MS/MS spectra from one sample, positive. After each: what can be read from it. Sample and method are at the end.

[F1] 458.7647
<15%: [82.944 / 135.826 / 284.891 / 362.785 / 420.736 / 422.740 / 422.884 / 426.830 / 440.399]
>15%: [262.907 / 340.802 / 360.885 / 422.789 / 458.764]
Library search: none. No formula scored well. Losses from the precursor: HCl to 422.789, 2 H2O to 422.740. Retention 92 s.

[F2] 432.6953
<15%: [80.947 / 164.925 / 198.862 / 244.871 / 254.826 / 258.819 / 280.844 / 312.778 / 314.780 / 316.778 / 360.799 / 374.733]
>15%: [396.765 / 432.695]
Likely inorganic or metal-containing ion. Retention 78 s.

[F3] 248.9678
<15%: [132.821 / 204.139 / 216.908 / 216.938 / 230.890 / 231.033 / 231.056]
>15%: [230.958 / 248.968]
Likely inorganic or metal-containing ion. This scan alone may not settle the call. Retention 47 s.

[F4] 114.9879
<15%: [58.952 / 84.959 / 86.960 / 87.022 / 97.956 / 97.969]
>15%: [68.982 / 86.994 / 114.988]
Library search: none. No formula scored well. Losses from the precursor: CO to 86.994, CH2O2 to 68.982. Retention 35 s.

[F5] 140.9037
<15%: [81.936]
>15%: [80.948 / 82.945 [CHCl2+ (ClNa lost)] / 140.904 [CHCl3Na+ (precursor)]]
Best ion formula, uncertain: CHCl3Na+. Retention 72 s.
Possible structures for CHCl3 [M+Na]+ (probability): Chloroform, ClC(Cl)Cl 41%; none of these 59%

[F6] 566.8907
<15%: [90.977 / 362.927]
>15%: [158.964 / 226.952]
Likely inorganic or metal-containing ion. Retention 66 s.

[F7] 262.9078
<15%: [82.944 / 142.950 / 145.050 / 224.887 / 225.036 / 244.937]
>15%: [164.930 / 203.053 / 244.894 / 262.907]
Likely inorganic or metal-containing ion. Retention 80 s.

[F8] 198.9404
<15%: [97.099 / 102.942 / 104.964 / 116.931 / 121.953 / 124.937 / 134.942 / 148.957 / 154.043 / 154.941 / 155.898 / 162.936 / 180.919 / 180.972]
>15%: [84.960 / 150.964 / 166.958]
Likely inorganic or metal-containing ion. Retention 50 s.

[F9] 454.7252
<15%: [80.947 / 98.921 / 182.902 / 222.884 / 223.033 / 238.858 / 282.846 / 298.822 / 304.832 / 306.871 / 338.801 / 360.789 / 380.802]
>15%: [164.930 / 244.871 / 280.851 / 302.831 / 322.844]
Likely inorganic or metal-containing ion. Retention 81 s.

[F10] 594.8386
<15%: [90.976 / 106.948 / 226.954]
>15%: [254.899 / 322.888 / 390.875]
Likely inorganic or metal-containing ion. Retention 67 s.

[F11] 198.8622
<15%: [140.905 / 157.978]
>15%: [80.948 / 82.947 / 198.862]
Likely inorganic or metal-containing ion. Retention 73 s.

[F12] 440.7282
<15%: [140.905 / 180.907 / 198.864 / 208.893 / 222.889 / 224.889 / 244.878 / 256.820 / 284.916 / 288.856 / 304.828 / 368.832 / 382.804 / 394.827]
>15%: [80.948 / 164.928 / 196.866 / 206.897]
Likely inorganic or metal-containing ion. Retention 76 s.

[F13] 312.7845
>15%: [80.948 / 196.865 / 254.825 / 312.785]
Probably not a sample metabolite as such: salt cluster ion, Cl5Na6+. Retention 79 s.

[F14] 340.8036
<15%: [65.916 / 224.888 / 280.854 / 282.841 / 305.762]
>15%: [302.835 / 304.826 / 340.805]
Likely inorganic or metal-containing ion. Retention 79 s.

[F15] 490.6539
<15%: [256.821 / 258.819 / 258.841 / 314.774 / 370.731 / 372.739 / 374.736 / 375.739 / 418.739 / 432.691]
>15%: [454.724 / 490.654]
Likely inorganic or metal-containing ion. Retention 79 s.

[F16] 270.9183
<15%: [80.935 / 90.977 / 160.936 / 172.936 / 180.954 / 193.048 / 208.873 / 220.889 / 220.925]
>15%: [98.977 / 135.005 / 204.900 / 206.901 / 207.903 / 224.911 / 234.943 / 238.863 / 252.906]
Likely inorganic or metal-containing ion. This scan alone may not settle the call. Retention 26 s.

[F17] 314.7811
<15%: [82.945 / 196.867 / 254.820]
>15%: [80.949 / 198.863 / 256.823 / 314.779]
Likely inorganic or metal-containing ion. Retention 73 s.

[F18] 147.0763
<15%: [56.049 / 84.082 / 100.931 / 130.087]
>15%: [84.044 [C4H6NO+ (CH5NO2 lost)] / 130.050 [C5H8NO3+ (NH3 lost)]]
Likely Glutamine, NC(=O)CCC(N)C(=O)O (C5H10N2O3, [M+H]+). Class: Carboxylic acids and derivatives. Retention 80 s.
Possible structures for C5H10N2O3 [M+H]+ (probability): Glutamine, NC(=O)CCC(N)C(=O)O 87%; none of these 13%

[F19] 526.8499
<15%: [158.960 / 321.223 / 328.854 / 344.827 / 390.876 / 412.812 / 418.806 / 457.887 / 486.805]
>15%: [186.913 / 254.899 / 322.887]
Likely inorganic or metal-containing ion. Retention 68 s.

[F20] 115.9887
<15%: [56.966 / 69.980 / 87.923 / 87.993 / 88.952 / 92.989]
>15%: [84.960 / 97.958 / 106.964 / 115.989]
Likely inorganic or metal-containing ion. Retention 28 s.

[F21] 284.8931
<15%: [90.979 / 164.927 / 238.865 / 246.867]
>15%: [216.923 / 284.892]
Likely inorganic or metal-containing ion. Retention 69 s.

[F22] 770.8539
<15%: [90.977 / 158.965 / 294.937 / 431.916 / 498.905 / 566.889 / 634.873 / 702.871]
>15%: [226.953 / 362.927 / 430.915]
Probably not a sample metabolite as such: salt cluster ion, C11H7O18F6Na10+. This scan alone may not settle the call. Retention 66 s.

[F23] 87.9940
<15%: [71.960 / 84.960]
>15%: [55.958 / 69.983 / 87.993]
Likely inorganic or metal-containing ion. Retention 56 s.

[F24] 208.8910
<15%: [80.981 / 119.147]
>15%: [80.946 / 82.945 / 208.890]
Likely inorganic or metal-containing ion. Retention 71 s.

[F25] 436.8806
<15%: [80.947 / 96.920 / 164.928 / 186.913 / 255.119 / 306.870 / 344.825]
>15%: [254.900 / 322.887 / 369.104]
Likely inorganic or metal-containing ion. Retention 69 s.

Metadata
Organism or sample type: Mus musculus
Mass spectrometer: 6545 Q-TOF LC/MS
Study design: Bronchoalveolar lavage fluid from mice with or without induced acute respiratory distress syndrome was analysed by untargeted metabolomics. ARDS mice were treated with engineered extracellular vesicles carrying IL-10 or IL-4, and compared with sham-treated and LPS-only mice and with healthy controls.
Extract: chloroform-methanol-water (1:3:1)
Latitude and longitude as deposited: 40.00 N, 83.02 W
Treatment: LPS, no vesicle treatment
Health: ARDS (acute respiratory distress syndrome)
Material: bronchoalveolar lavage fluid
Project: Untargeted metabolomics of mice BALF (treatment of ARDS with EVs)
